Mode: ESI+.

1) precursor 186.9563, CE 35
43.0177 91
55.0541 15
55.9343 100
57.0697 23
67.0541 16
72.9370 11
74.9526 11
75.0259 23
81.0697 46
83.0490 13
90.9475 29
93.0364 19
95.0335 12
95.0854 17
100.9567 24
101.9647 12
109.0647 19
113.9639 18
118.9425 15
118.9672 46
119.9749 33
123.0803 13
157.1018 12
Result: Reads as iron adduct ion (FeC4H5NO4+). Estimated probability 0.92. RT = 12.6 min

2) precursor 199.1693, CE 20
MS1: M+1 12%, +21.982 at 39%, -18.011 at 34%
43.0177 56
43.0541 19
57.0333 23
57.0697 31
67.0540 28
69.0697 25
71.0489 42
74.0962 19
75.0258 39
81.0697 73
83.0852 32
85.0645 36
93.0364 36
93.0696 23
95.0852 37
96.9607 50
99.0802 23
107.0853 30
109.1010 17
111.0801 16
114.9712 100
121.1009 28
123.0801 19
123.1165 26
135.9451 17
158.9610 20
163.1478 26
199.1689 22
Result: Ion C12H23O2+, likely [M+H]+ of C12H22O2; structure open. Estimated probability 0.99. RT = 12.7 min.
Assigned peaks: m/z 43.0177 C2H3O+; m/z 43.0541 C3H7+; m/z 57.0333 C3H5O+; m/z 57.0697 C4H9+; m/z 67.0540 C5H7+; m/z 69.0697 C5H9+; m/z 71.0489 C4H7O+; m/z 81.0697 C6H9+; m/z 83.0852 C6H11+; m/z 85.0645 C5H9O+; m/z 93.0696 C7H9+; m/z 95.0852 C7H11+; m/z 99.0802 C6H11O+; m/z 107.0853 C8H11+ (loss of C4H12O2); m/z 109.1010 C8H13+ (loss of C4H10O2); m/z 111.0801 C7H11O+ (loss of C5H12O); m/z 121.1009 C9H13+ (loss of C3H10O2); m/z 123.1165 C9H15+ (loss of C3H8O2); m/z 163.1478 C12H19+ (loss of 2 H2O); m/z 199.1689 C12H23O2+ precursor

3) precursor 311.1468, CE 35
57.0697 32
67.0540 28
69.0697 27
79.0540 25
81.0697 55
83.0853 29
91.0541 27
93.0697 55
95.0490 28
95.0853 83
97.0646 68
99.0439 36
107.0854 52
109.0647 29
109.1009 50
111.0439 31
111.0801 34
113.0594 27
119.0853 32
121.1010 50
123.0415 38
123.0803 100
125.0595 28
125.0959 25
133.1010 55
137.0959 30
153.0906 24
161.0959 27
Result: Ion formula probably C14H24NaO6+. The call may need more than this one scan. Estimated probability 0.66. The spectrum may be mixed. RT = 12.7 min.
Assigned peaks: m/z 57.0697 C4H9+; m/z 67.0540 C5H7+; m/z 69.0697 C5H9+; m/z 79.0540 C6H7+; m/z 81.0697 C6H9+; m/z 83.0853 C6H11+; m/z 91.0541 C7H7+; m/z 93.0697 C7H9+; m/z 95.0490 C6H7O+; m/z 95.0853 C7H11+; m/z 97.0646 C6H9O+; m/z 99.0439 C5H7O2+; m/z 107.0854 C8H11+; m/z 109.0647 C7H9O+; m/z 109.1009 C8H13+; m/z 111.0439 C6H7O2+; m/z 111.0801 C7H11O+; m/z 113.0594 C6H9O2+; m/z 119.0853 C9H11+; m/z 121.1010 C9H13+; m/z 123.0415 C5H8NaO2+; m/z 123.0803 C8H11O+; m/z 125.0595 C7H9O2+; m/z 125.0959 C8H13O+; m/z 133.1010 C10H13+; m/z 137.0959 C9H13O+; m/z 153.0906 C9H13O2+; m/z 161.0959 C11H13O+

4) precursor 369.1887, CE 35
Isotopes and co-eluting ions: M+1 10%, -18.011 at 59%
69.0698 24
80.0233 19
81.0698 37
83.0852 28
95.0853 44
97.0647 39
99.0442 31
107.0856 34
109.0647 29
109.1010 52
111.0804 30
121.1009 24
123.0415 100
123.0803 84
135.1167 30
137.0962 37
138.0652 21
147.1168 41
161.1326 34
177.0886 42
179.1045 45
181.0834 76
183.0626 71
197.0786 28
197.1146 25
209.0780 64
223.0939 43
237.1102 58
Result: Ion C17H30NaO7+, likely [M+Na]+ of C17H30O7; structure open. Estimated probability 0.86. RT = 12.7 min.
Assigned peaks: m/z 69.0698 C5H9+; m/z 81.0698 C6H9+; m/z 83.0852 C6H11+; m/z 95.0853 C7H11+; m/z 97.0647 C6H9O+; m/z 99.0442 C5H7O2+; m/z 107.0856 C8H11+; m/z 109.0647 C7H9O+; m/z 109.1010 C8H13+; m/z 111.0804 C7H11O+; m/z 121.1009 C9H13+; m/z 123.0415 C5H8NaO2+; m/z 123.0803 C8H11O+; m/z 135.1167 C10H15+; m/z 137.0962 C9H13O+; m/z 147.1168 C11H15+; m/z 161.1326 C12H17+; m/z 177.0886 C9H14NaO2+; m/z 179.1045 C9H16NaO2+; m/z 181.0834 C8H14NaO3+; m/z 183.0626 C7H12NaO4+; m/z 197.0786 C8H14NaO4+; m/z 197.1146 C9H18NaO3+; m/z 209.0780 C9H14NaO4+; m/z 223.0939 C10H16NaO4+; m/z 237.1102 C11H18NaO4+

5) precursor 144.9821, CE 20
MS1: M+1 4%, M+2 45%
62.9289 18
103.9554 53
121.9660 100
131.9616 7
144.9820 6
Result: Likely inorganic or metal-containing ion. Estimated probability 0.80. RT = 12.6 min

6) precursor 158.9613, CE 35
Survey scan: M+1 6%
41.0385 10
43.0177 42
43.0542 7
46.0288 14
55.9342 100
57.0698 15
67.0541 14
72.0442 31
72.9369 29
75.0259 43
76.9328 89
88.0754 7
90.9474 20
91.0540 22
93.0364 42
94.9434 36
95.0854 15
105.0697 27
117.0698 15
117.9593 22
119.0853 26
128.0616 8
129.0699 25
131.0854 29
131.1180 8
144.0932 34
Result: Reads as iron adduct ion (FeC3H5NO3+). Estimated probability 0.97. RT = 12.6 min

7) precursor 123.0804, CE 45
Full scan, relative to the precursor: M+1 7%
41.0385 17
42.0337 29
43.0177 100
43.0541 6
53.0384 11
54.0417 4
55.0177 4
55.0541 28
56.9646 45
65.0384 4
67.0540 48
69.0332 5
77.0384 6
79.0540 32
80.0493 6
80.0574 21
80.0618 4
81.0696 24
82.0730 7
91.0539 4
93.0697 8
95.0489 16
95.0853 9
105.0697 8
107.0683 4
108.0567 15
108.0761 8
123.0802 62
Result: Ion C8H11O+, likely [M+H]+ of C8H10O; structure open. Estimated probability 0.75. RT = 12.7 min.
Assigned peaks: m/z 41.0385 C3H5+ (loss of C5H6O); m/z 43.0177 C2H3O+ (loss of C6H8); m/z 43.0541 C3H7+ (loss of C5H4O); m/z 53.0384 C4H5+ (loss of C4H6O); m/z 55.0177 C3H3O+ (loss of C5H8); m/z 55.0541 C4H7+ (loss of C4H4O); m/z 65.0384 C5H5+ (loss of C3H6O); m/z 67.0540 C5H7+ (loss of C3H4O); m/z 69.0332 C4H5O+ (loss of C4H6); m/z 77.0384 C6H5+ (loss of C2H6O); m/z 79.0540 C6H7+ (loss of C2H4O); m/z 81.0696 C6H9+ (loss of C2H2O); m/z 91.0539 C7H7+ (loss of CH4O); m/z 93.0697 C7H9+ (loss of CH2O); m/z 95.0489 C6H7O+ (loss of C2H4); m/z 95.0853 C7H11+ (loss of CO); m/z 105.0697 C8H9+ (loss of H2O); m/z 108.0567 C7H8O+•; m/z 123.0802 C8H11O+ precursor

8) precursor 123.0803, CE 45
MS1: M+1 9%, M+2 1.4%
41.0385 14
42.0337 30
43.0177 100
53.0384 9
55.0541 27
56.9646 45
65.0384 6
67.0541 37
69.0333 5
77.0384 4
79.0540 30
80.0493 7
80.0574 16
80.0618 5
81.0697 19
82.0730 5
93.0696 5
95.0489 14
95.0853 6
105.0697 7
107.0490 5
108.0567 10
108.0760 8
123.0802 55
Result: Ion C8H11O+, likely [M+H]+ of C8H10O; structure open. Estimated probability 0.75. RT = 12.6 min.
Assigned peaks: m/z 41.0385 C3H5+ (loss of C5H6O); m/z 43.0177 C2H3O+ (loss of C6H8); m/z 53.0384 C4H5+ (loss of C4H6O); m/z 55.0541 C4H7+ (loss of C4H4O); m/z 65.0384 C5H5+ (loss of C3H6O); m/z 67.0541 C5H7+ (loss of C3H4O); m/z 69.0333 C4H5O+ (loss of C4H6); m/z 77.0384 C6H5+ (loss of C2H6O); m/z 79.0540 C6H7+ (loss of C2H4O); m/z 81.0697 C6H9+ (loss of C2H2O); m/z 93.0696 C7H9+ (loss of CH2O); m/z 95.0489 C6H7O+ (loss of C2H4); m/z 95.0853 C7H11+ (loss of CO); m/z 105.0697 C8H9+ (loss of H2O); m/z 107.0490 C7H7O+ (loss of CH4); m/z 108.0567 C7H8O+•; m/z 123.0802 C8H11O+ precursor

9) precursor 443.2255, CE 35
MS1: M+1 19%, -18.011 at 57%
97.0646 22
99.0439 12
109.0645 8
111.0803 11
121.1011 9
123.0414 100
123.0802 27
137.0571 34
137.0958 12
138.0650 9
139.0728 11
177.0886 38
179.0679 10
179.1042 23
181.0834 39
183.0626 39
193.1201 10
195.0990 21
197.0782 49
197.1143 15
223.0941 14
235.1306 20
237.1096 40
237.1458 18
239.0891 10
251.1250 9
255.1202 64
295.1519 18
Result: Ion C20H36NaO9+, likely [M+Na]+ of C20H36O9; structure open. Estimated probability 0.73. RT = 12.7 min.
Assigned peaks: m/z 97.0646 C6H9O+; m/z 99.0439 C5H7O2+; m/z 109.0645 C7H9O+; m/z 111.0803 C7H11O+; m/z 121.1011 C9H13+; m/z 123.0414 C5H8NaO2+; m/z 123.0802 C8H11O+; m/z 137.0571 C6H10NaO2+; m/z 137.0958 C9H13O+; m/z 139.0728 C6H12NaO2+; m/z 177.0886 C9H14NaO2+; m/z 179.0679 C8H12NaO3+; m/z 179.1042 C9H16NaO2+; m/z 181.0834 C8H14NaO3+; m/z 183.0626 C7H12NaO4+; m/z 193.1201 C10H18NaO2+; m/z 195.0990 C9H16NaO3+; m/z 197.0782 C8H14NaO4+; m/z 197.1143 C9H18NaO3+; m/z 223.0941 C10H16NaO4+; m/z 235.1306 C12H20NaO3+; m/z 237.1096 C11H18NaO4+; m/z 237.1458 C12H22NaO3+; m/z 239.0891 C10H16NaO5+; m/z 251.1250 C12H20NaO4+; m/z 255.1202 C11H20NaO5+; m/z 295.1519 C14H24NaO5+

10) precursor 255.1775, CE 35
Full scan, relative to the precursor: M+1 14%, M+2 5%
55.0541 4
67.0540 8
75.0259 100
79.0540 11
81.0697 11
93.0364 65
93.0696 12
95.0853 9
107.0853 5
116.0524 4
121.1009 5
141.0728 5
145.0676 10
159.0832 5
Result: Candidate ion formulas, none certain: C15H27OS+ 0.84. Under C15H27OS+: peaks explained: 159.0832 C8H15OS+, 145.0676 C7H13OS+, 141.0728 C8H13S+, 121.1009 C9H13+, 107.0853 C8H11+, 95.0853 C7H11+, 93.0696 C7H9+, 93.0364 C3H9OS+, 81.0697 C6H9+, 79.0540 C6H7+, 75.0259 C3H7S+, 67.0540 C5H7+, 55.0541 C4H7+. RT = 12.7 min

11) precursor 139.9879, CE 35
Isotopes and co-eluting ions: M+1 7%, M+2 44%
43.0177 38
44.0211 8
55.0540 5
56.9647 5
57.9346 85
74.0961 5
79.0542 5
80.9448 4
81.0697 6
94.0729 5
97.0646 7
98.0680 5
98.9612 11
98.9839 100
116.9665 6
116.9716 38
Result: Likely inorganic or metal-containing ion. A better scan would help confirm this. Estimated probability 0.78. RT = 12.6 min

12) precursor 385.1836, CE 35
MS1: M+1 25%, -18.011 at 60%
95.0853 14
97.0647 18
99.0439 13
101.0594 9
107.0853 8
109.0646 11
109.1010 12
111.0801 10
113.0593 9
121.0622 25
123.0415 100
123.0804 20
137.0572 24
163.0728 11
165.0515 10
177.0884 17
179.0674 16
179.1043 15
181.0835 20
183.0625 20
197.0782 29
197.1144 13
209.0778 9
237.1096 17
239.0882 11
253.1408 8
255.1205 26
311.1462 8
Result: Ion C17H30NaO8+, likely [M+Na]+ of C17H30O8; structure open. A better scan would help confirm this. Estimated probability 0.73. RT = 12.7 min.
Assigned peaks: m/z 95.0853 C7H11+; m/z 97.0647 C6H9O+; m/z 99.0439 C5H7O2+; m/z 101.0594 C5H9O2+; m/z 107.0853 C8H11+; m/z 109.0646 C7H9O+; m/z 109.1010 C8H13+; m/z 111.0801 C7H11O+; m/z 113.0593 C6H9O2+; m/z 121.0622 C6H10NaO+; m/z 123.0415 C5H8NaO2+; m/z 123.0804 C8H11O+; m/z 137.0572 C6H10NaO2+; m/z 163.0728 C8H12NaO2+; m/z 165.0515 C7H10NaO3+; m/z 177.0884 C9H14NaO2+; m/z 179.0674 C8H12NaO3+; m/z 179.1043 C9H16NaO2+; m/z 181.0835 C8H14NaO3+; m/z 183.0625 C7H12NaO4+; m/z 197.0782 C8H14NaO4+; m/z 197.1144 C9H18NaO3+; m/z 209.0778 C9H14NaO4+; m/z 237.1096 C11H18NaO4+; m/z 239.0882 C10H16NaO5+; m/z 253.1408 C12H22NaO4+; m/z 255.1205 C11H20NaO5+; m/z 311.1462 C14H24NaO6+ (loss of C3H6O2)

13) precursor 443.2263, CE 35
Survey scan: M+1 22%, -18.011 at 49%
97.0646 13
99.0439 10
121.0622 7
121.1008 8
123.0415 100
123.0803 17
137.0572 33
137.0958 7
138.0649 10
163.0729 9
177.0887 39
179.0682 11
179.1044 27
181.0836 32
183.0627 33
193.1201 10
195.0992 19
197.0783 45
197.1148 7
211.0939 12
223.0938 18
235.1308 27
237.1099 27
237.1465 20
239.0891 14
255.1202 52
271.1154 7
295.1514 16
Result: Ion C20H36NaO9+, likely [M+Na]+ of C20H36O9; structure open. Estimated probability 0.73. RT = 12.6 min.
Assigned peaks: m/z 97.0646 C6H9O+; m/z 99.0439 C5H7O2+; m/z 121.0622 C6H10NaO+; m/z 121.1008 C9H13+; m/z 123.0415 C5H8NaO2+; m/z 123.0803 C8H11O+; m/z 137.0572 C6H10NaO2+; m/z 137.0958 C9H13O+; m/z 163.0729 C8H12NaO2+; m/z 177.0887 C9H14NaO2+; m/z 179.0682 C8H12NaO3+; m/z 179.1044 C9H16NaO2+; m/z 181.0836 C8H14NaO3+; m/z 183.0627 C7H12NaO4+; m/z 193.1201 C10H18NaO2+; m/z 195.0992 C9H16NaO3+; m/z 197.0783 C8H14NaO4+; m/z 197.1148 C9H18NaO3+; m/z 211.0939 C9H16NaO4+; m/z 223.0938 C10H16NaO4+; m/z 235.1308 C12H20NaO3+; m/z 237.1099 C11H18NaO4+; m/z 237.1465 C12H22NaO3+; m/z 239.0891 C10H16NaO5+; m/z 255.1202 C11H20NaO5+; m/z 271.1154 C11H20NaO6+; m/z 295.1514 C14H24NaO5+

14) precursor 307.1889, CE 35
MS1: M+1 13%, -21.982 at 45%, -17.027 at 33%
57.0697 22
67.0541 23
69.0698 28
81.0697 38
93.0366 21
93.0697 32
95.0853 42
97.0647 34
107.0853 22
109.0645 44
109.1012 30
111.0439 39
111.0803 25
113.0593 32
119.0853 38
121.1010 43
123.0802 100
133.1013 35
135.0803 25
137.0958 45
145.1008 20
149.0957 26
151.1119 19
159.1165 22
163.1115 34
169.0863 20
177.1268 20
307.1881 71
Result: Candidate ion formulas, none certain: C16H28NaO4+ 0.12. Low-mass fragments fit 163.1115 C11H15O+, 159.1165 C12H15+, 151.1119 C10H15O+, 149.0957 C10H13O+, 145.1008 C11H13+, 137.0958 C9H13O+, 135.0803 C9H11O+, 133.1013 C10H13+, 123.0802 C8H11O+, 121.1010 C9H13+, 119.0853 C9H11+, 113.0593 C6H9O2+, 111.0803 C7H11O+, 111.0439 C6H7O2+, 109.1012 C8H13+, 109.0645 C7H9O+, 107.0853 C8H11+, 97.0647 C6H9O+, 95.0853 C7H11+, 93.0697 C7H9+, 81.0697 C6H9+, 69.0698 C5H9+, 67.0541 C5H7+, 57.0697 C4H9+. RT = 12.7 min

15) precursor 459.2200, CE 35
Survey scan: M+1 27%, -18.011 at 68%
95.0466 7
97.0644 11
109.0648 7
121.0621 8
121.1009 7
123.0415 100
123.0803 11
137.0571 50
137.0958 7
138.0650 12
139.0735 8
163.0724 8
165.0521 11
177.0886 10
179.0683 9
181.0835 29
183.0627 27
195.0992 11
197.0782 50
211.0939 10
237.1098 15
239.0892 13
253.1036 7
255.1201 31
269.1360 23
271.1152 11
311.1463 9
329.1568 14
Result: Ion C20H36NaO10+, likely [M+Na]+ of C20H36O10; structure open. Estimated probability 0.72. RT = 12.6 min.
Assigned peaks: m/z 95.0466 C4H8NaO+; m/z 97.0644 C6H9O+; m/z 109.0648 C7H9O+; m/z 121.0621 C6H10NaO+; m/z 121.1009 C9H13+; m/z 123.0415 C5H8NaO2+; m/z 123.0803 C8H11O+; m/z 137.0571 C6H10NaO2+; m/z 137.0958 C9H13O+; m/z 139.0735 C6H12NaO2+; m/z 163.0724 C8H12NaO2+; m/z 165.0521 C7H10NaO3+; m/z 177.0886 C9H14NaO2+; m/z 179.0683 C8H12NaO3+; m/z 181.0835 C8H14NaO3+; m/z 183.0627 C7H12NaO4+; m/z 195.0992 C9H16NaO3+; m/z 197.0782 C8H14NaO4+; m/z 211.0939 C9H16NaO4+; m/z 237.1098 C11H18NaO4+; m/z 239.0892 C10H16NaO5+; m/z 253.1036 C11H18NaO5+; m/z 255.1201 C11H20NaO5+; m/z 269.1360 C12H22NaO5+; m/z 271.1152 C11H20NaO6+; m/z 311.1463 C14H24NaO6+; m/z 329.1568 C14H26NaO7+

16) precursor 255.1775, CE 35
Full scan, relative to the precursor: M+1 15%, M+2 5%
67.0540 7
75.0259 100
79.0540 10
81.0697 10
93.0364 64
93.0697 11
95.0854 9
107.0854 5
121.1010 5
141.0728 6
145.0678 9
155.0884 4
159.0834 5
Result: Candidate ion formulas, none certain: C15H27OS+ 0.89. Under C15H27OS+: fragment formulas: 159.0834 C8H15OS+, 155.0884 C9H15S+, 145.0678 C7H13OS+, 141.0728 C8H13S+, 121.1010 C9H13+, 107.0854 C8H11+, 95.0854 C7H11+, 93.0697 C7H9+, 93.0364 C3H9OS+, 81.0697 C6H9+, 79.0540 C6H7+, 75.0259 C3H7S+, 67.0540 C5H7+. RT = 12.6 min

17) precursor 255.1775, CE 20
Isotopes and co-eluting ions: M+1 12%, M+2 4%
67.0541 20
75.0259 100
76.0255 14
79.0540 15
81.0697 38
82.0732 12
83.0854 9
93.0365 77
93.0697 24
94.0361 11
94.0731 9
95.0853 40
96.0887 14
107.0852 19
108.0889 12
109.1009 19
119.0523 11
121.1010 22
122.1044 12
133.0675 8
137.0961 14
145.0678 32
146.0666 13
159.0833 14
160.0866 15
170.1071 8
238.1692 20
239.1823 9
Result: Candidate ion formulas, none certain: C15H27OS+ 0.73. Under C15H27OS+: assigned ions: 159.0833 C8H15OS+, 145.0678 C7H13OS+, 137.0961 C9H13O+, 133.0675 C6H13OS+, 121.1010 C9H13+, 119.0523 C5H11OS+, 109.1009 C8H13+, 107.0852 C8H11+, 95.0853 C7H11+, 93.0697 C7H9+, 93.0365 C3H9OS+, 83.0854 C6H11+, 81.0697 C6H9+, 79.0540 C6H7+, 75.0259 C3H7S+, 67.0541 C5H7+. RT = 12.6 min

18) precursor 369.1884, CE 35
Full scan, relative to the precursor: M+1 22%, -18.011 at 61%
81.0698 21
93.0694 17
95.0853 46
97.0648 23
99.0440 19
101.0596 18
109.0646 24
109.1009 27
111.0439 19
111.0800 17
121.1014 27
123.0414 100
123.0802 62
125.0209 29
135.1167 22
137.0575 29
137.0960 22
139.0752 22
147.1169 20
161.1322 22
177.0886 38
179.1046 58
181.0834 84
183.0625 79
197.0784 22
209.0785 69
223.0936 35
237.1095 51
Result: Ion C17H30NaO7+, likely [M+Na]+ of C17H30O7; structure open. Estimated probability 0.77. RT = 12.6 min.
Assigned peaks: m/z 81.0698 C6H9+; m/z 93.0694 C7H9+; m/z 95.0853 C7H11+; m/z 97.0648 C6H9O+; m/z 99.0440 C5H7O2+; m/z 101.0596 C5H9O2+; m/z 109.0646 C7H9O+; m/z 109.1009 C8H13+; m/z 111.0439 C6H7O2+; m/z 111.0800 C7H11O+; m/z 121.1014 C9H13+; m/z 123.0414 C5H8NaO2+; m/z 123.0802 C8H11O+; m/z 125.0209 C4H6NaO3+; m/z 135.1167 C10H15+; m/z 137.0575 C6H10NaO2+; m/z 137.0960 C9H13O+; m/z 139.0752 C8H11O2+; m/z 147.1169 C11H15+; m/z 161.1322 C12H17+; m/z 177.0886 C9H14NaO2+; m/z 179.1046 C9H16NaO2+; m/z 181.0834 C8H14NaO3+; m/z 183.0625 C7H12NaO4+; m/z 197.0784 C8H14NaO4+; m/z 209.0785 C9H14NaO4+; m/z 223.0936 C10H16NaO4+; m/z 237.1095 C11H18NaO4+

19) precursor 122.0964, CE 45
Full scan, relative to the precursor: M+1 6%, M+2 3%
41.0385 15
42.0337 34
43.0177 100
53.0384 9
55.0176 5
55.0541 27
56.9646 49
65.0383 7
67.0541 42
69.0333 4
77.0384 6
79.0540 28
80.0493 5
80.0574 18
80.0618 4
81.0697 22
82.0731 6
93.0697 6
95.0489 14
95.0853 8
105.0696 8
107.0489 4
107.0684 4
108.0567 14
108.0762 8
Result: Ion formula probably C8H12N+. Much of the strong signal is not assigned to this ion. RT = 12.7 min

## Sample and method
Organism: Homo sapiens
MS platform: Thermo Orbitrap Fusion Lumos Tribrid
Health: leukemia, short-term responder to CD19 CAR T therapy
Method: reversed-phase positive mode
Treatment: untreated control
Material: CAR-T cells
Sample metadata: outcome: Short term responders
Dataset: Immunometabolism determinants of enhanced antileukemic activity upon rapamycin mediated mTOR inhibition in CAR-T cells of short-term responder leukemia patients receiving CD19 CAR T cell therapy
